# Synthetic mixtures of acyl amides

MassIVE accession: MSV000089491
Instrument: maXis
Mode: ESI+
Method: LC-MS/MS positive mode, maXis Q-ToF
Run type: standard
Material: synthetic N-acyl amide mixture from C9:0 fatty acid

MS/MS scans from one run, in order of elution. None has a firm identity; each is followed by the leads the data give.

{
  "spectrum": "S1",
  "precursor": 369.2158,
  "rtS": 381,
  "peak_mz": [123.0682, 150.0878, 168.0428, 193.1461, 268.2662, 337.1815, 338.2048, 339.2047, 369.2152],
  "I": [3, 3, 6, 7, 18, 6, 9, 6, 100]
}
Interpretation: Best ion formula, uncertain: C20H30N2NaO3+. This ion alone may not settle the call.

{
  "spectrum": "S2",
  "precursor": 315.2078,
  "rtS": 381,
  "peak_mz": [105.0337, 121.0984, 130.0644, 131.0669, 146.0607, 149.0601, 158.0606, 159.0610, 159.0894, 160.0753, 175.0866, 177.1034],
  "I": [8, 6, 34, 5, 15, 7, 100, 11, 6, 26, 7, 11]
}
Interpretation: Likely formula C19H26N2O2 ([M+H]+, ion C19H27N2O2+). (p = 0.76).
Fragment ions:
  177.1034 C10H13N2O+
  175.0866 C10H11N2O+
  160.0753 C10H10NO+
  158.0606 C10H8NO+
  149.0601 C9H9O2+
  146.0607 C9H8NO+
  121.0984 C4H13N2O2+
  105.0337 C7H5O+

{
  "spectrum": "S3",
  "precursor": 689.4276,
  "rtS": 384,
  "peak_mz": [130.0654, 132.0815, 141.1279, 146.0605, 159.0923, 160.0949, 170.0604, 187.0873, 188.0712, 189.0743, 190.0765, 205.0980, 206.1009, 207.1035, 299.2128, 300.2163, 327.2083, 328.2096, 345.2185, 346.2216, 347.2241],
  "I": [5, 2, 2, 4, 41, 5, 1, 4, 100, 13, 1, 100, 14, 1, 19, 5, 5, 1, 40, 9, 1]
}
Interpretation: Fragments with one fitting formula: 159.0923 C10H11N2+, 130.0654 C9H8N+. Commonly read as 159.0923 (tryptophan immonium), though other structures fit.

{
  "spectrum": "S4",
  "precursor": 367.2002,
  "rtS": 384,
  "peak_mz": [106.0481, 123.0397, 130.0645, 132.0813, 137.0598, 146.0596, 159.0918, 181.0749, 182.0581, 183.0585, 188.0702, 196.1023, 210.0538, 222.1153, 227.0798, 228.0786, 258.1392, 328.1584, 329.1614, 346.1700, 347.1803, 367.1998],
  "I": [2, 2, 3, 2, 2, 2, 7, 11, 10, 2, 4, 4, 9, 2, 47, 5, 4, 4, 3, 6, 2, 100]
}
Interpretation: Likely formula C20H28N2O3 ([M+Na]+, ion C20H28N2NaO3+). (p = 0.83).
Structure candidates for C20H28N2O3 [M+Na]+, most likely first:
  CCCC(CC(C)C)C(=O)NC(Cc1c[nH]c2ccccc12)C(=O)O (0.09)
  3-(1H-indol-3-yl)-2-(nonanoylamino)propanoic acid, CCCCCCCCC(=O)NC(Cc1c[nH]c2ccccc12)C(=O)O (in silico) (0.05)
  something else (0.86)
Fragment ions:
  367.1998 precursor
  227.0798 C11H12N2NaO2+
  210.0538 C11H9NNaO2+
  188.0702 C11H10NO2+
  182.0581 C10H9NNaO+
  181.0749 C10H10N2Na+
  159.0918 C10H11N2+
  146.0596 C9H8NO+
  137.0598 C8H9O2+
  132.0813 C9H10N+
  130.0645 C9H8N+

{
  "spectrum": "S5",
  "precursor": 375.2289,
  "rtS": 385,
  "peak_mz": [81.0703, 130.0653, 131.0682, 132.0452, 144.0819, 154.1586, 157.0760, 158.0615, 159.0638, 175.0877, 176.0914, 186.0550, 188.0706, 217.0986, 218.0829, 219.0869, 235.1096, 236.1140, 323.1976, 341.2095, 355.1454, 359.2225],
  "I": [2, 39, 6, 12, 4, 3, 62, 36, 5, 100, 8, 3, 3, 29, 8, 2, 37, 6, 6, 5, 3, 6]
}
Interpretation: Likely formula C21H30N2O4 ([M+H]+, ion C21H31N2O4+). (p = 0.86).
Structure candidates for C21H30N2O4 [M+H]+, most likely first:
  CCCCCCCCCC(=O)NC(CC1C(=O)Nc2ccccc21)C(=O)O (in silico) (0.07)
  CCCCCCCCCC(=O)NC(Cc1c[nH]c2ccc(O)cc12)C(=O)O (in silico) (0.06)
  something else (0.87)
Fragment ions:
  323.1976 C17H27N2O4+ (C4H4 lost)
  217.0986 C12H13N2O2+
  175.0877 C10H11N2O+
  158.0615 C10H8NO+
  157.0760 C10H9N2+
  144.0819 C10H10N+
  132.0452 C8H6NO+
  130.0653 C9H8N+

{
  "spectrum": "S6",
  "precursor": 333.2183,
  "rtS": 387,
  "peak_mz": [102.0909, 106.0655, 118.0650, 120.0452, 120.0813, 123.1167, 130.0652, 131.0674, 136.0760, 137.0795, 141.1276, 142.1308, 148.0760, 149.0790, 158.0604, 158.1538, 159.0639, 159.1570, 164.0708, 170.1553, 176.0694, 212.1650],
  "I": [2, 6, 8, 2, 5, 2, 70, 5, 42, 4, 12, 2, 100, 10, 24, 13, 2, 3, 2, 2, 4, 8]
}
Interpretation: Likely formula C19H28N2O3 ([M+H]+, ion C19H29N2O3+). (p = 0.78).
Fragment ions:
  212.1650 C12H22NO2+
  158.1538 C9H20NO+
  158.0604 C10H8NO+
  148.0760 C9H10NO+
  141.1276 C9H17O+
  136.0760 C8H10NO+
  130.0652 C9H8N+
  120.0813 C8H10N+
  118.0650 C8H8N+
  106.0655 C7H8N+

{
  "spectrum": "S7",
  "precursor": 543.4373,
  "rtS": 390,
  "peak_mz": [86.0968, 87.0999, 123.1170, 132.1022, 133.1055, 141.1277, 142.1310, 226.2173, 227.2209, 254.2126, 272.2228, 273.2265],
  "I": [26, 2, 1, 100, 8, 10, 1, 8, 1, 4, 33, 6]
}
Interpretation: Fragments with one fitting formula: 141.1277 C9H17O+, 132.1022 C6H14NO2+, 86.0968 C5H12N+. Commonly read as 86.0968 (leucine or isoleucine immonium), though other structures fit. Formula candidates: C30H59N2O6+ (77% of fragment height).

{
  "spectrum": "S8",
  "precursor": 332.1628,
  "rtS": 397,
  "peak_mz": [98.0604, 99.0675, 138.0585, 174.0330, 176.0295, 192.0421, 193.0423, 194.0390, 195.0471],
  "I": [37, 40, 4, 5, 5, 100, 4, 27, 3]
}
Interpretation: Best ion formula, uncertain: C17H27KNO3+. (p = 0.72).
Structure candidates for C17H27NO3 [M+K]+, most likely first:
  dopamine-C9:0, CCCCCCCCC(=O)NCCc1ccc(O)c(O)c1 (0.25)
  something else (0.75)
Fragment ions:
  192.0421 C8H11KNO2+
  174.0330 C8H9KNO+
  98.0604 C5H8NO+

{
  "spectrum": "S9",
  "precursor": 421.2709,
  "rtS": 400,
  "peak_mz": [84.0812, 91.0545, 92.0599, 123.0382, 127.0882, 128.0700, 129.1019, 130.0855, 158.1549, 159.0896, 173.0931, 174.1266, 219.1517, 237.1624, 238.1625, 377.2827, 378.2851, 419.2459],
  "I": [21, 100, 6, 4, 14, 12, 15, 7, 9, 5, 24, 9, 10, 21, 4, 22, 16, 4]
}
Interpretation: Best ion formula, uncertain: C23H37N2O5+. (p = 0.84).
Fragment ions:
  173.0931 C7H13N2O3+
  158.1549 C9H20NO+
  129.1019 C6H13N2O+
  128.0700 C6H10NO2+
  91.0545 C7H7+
  84.0812 C5H10N+

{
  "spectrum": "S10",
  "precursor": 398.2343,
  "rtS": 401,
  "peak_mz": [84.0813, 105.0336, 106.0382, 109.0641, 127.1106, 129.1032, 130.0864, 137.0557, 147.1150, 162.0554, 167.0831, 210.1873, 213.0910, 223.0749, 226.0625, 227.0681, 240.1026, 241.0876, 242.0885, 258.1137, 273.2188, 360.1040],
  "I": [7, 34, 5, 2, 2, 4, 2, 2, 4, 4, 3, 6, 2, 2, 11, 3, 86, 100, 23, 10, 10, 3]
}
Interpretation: Best ion formula, uncertain: C19H37NNaO4S+. This ion alone may not settle the call. (p = 0.66).
Fragment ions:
  273.2188 C17H30NaO+
  258.1137 C10H21NNaO3S+
  241.0876 C10H18NaO3S+
  240.1026 C10H19NNaO2S+
  105.0336 C7H5O+
  84.0813 C5H10N+

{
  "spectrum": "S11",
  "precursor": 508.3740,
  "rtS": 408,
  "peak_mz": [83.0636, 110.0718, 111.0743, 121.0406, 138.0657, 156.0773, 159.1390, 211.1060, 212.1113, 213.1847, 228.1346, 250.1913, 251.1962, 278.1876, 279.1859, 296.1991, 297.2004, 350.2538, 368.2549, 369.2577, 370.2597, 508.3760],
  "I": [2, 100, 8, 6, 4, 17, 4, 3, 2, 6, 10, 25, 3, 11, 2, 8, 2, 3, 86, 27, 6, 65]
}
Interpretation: Fragments with one fitting formula: 156.0773 C6H10N3O2+, 110.0718 C5H8N3+. Commonly read as 110.0718 (histidine immonium), though other structures fit.

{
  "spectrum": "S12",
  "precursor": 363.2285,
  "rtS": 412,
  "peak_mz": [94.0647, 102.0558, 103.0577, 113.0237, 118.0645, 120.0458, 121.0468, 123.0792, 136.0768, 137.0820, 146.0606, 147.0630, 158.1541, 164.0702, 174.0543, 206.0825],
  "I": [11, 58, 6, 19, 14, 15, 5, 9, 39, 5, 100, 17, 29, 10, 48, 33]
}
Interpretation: Fragments with one fitting formula: 158.1541 C9H20NO+, 113.0237 C5H5O3+, 102.0558 C4H8NO2+.

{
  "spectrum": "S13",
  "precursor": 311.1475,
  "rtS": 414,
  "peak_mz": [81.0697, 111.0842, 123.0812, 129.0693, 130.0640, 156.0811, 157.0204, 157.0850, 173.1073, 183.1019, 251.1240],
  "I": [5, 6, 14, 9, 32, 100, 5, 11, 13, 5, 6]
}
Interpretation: Fragments with one fitting formula: 173.1073 C11H13N2+, 156.0811 C11H10N+, 123.0812 C8H11O+.

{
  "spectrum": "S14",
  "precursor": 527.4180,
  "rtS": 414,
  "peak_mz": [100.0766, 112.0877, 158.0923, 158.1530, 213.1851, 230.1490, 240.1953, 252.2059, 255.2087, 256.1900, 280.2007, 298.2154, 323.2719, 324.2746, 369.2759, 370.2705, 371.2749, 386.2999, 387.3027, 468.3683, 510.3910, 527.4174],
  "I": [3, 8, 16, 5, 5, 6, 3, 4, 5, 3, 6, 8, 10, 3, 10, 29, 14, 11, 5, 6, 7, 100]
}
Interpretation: Mass differences fit NH3 to 510.3910. Fragments with one fitting formula: 112.0877 C5H10N3+.

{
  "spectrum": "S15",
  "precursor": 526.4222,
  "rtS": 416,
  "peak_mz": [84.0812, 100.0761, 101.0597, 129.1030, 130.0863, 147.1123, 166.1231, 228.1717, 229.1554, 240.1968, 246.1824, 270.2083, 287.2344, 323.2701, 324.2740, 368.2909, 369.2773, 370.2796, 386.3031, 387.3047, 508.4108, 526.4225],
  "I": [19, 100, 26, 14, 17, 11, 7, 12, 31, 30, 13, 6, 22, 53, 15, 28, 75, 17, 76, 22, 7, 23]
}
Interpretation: Best ion formula, uncertain: C29H56N3O5+. (p = 0.56).
Fragment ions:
  526.4225 precursor
  508.4108 C29H54N3O4+ (H2O lost)
  386.3031 C20H40N3O4+
  368.2909 C20H38N3O3+
  323.2701 C19H35N2O2+
  287.2344 C15H31N2O3+
  246.1824 C11H24N3O3+
  240.1968 C14H26NO2+
  229.1554 C11H21N2O3+
  228.1717 C11H22N3O2+
  166.1231 C10H16NO+
  147.1123 C6H15N2O2+
  130.0863 C6H12NO2+
  129.1030 C6H13N2O+
  101.0597 C5H9O2+
  100.0761 C5H10NO+
  84.0812 C5H10N+

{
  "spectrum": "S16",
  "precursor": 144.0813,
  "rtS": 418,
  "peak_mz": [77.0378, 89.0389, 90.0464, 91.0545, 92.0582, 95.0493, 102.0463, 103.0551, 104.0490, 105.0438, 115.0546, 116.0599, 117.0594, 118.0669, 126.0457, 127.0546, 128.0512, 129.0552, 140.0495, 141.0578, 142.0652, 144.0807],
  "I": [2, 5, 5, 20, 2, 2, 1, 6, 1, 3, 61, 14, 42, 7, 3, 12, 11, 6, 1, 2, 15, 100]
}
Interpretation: Composition C10H10N+; not identified further.

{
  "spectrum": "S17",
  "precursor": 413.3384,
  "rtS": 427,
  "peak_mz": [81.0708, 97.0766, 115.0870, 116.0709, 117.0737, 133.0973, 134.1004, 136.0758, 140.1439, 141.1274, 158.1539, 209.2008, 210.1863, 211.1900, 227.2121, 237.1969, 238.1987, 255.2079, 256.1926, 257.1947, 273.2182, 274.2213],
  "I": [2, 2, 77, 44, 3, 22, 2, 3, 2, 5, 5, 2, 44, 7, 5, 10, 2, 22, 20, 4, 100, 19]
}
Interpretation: Likely 2,5-bis(nonanoylamino)pentanoic acid, CCCCCCCCC(=O)NCCCC(NC(=O)CCCCCCCC)C(=O)O (C23H44N2O4, [M+H]+). (p = 0.77).
Structure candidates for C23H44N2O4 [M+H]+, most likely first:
  2,5-bis(nonanoylamino)pentanoic acid, CCCCCCCCC(=O)NCCCC(NC(=O)CCCCCCCC)C(=O)O (0.77)
  5-amino-2-[di(nonanoyl)amino]pentanoic acid, CCCCCCCCC(=O)N(C(=O)CCCCCCCC)C(CCCN)C(=O)O (0.07)
  something else (0.16)
Fragment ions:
  273.2182 C14H29N2O3+
  255.2079 C14H27N2O2+
  237.1969 C14H25N2O+
  227.2121 C13H27N2O+
  210.1863 C13H24NO+
  158.1539 C9H20NO+ (*NC(=O)CCCCCCCC)
  141.1274 C9H17O+ (*C(=O)CCCCCCCC)
  133.0973 C5H13N2O2+
  116.0709 C5H10NO2+
  115.0870 C5H11N2O+

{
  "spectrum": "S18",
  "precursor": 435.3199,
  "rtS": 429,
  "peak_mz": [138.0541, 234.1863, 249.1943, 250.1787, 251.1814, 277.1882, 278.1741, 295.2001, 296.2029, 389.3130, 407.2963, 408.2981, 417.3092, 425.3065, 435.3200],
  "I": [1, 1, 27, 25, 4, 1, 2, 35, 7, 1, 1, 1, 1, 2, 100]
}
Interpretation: Likely 2,5-bis(nonanoylamino)pentanoic acid, CCCCCCCCC(=O)NCCCC(NC(=O)CCCCCCCC)C(=O)O (C23H44N2O4, [M+Na]+). This ion alone may not settle the call. (p = 0.71).
Fragment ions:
  435.3200 precursor
  295.2001 C14H28N2NaO3+
  278.1741 C14H25NNaO3+
  250.1787 C13H25NNaO2+
  249.1943 C13H26N2NaO+

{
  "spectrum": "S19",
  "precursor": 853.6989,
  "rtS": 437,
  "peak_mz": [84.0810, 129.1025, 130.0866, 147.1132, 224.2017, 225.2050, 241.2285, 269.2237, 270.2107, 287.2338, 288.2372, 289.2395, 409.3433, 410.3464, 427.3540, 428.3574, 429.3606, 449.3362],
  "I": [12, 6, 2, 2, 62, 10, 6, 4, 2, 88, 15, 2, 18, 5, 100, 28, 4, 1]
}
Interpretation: Possibly a dimer of the ion at 427.3540. Fragments with one fitting formula: 129.1025 C6H13N2O+, 84.0810 C5H10N+.

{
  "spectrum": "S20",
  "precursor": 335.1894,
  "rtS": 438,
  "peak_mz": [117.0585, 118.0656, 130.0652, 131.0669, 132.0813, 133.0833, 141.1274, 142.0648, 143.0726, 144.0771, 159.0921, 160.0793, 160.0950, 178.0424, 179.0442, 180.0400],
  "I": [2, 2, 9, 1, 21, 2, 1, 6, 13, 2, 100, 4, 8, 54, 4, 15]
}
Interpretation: Fragments with one fitting formula: 159.0921 C10H11N2+, 132.0813 C9H10N+, 130.0652 C9H8N+. Commonly read as 159.0921 (tryptophan immonium), though other structures fit. Formula candidates: C19H28ClN2O+ (55% of fragment height).

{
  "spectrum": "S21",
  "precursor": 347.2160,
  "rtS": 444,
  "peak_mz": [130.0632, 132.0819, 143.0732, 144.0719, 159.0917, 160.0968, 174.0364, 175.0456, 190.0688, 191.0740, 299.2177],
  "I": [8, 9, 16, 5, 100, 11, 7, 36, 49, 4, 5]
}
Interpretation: Fragments with one fitting formula: 159.0917 C10H11N2+. Commonly read as 159.0917 (tryptophan immonium), though other structures fit. Formula candidates: C20H31N2OS+ (64% of fragment height).

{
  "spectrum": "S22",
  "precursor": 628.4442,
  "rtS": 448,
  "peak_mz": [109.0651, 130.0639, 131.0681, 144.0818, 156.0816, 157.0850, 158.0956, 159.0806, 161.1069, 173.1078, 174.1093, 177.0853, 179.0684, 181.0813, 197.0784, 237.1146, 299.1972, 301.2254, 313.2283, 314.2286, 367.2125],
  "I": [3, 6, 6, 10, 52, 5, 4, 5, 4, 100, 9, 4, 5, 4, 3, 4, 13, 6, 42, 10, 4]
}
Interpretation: Fragments with one fitting formula: 173.1078 C11H13N2+, 156.0816 C11H10N+.
